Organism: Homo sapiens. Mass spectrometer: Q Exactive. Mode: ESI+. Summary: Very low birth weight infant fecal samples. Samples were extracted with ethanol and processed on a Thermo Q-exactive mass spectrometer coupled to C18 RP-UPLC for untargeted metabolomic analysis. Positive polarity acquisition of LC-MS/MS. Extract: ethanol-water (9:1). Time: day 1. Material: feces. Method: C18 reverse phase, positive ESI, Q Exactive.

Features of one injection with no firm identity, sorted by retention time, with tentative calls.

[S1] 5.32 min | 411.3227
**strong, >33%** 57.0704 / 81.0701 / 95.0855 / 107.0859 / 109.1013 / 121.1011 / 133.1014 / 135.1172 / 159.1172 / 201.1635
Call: Ion formula probably C28H43O2+. A better scan would help confirm this. (p = 0.87).
Peaks:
- 57.0704 C4H9+
- 81.0701 C6H9+
- 95.0855 C7H11+
- 107.0859 C8H11+
- 109.1013 C8H13+
- 121.1011 C9H13+
- 133.1014 C10H13+
- 135.1172 C10H15+
- 159.1172 C12H15+
- 201.1635 C15H21+

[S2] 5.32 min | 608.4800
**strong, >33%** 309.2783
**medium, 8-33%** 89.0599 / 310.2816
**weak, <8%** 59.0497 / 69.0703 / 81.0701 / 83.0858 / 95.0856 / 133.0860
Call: Small ions: 89.0599 C4H9O2+. Tentative formulas, best first: C36H67NO4P+ (88% of fragment height). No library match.

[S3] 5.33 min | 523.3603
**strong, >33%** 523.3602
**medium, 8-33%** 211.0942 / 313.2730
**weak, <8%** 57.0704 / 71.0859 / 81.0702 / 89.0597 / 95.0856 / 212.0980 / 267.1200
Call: Ion formula probably C28H52NaO7+.
Peaks:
- 57.0704 C4H9+
- 71.0859 C5H11+
- 81.0702 C6H9+
- 95.0856 C7H11+
- 211.0942 C9H16NaO4+
- 267.1200 C12H20NaO5+
- 313.2730 C19H37O3+
- 523.3602 C28H52NaO7+ precursor
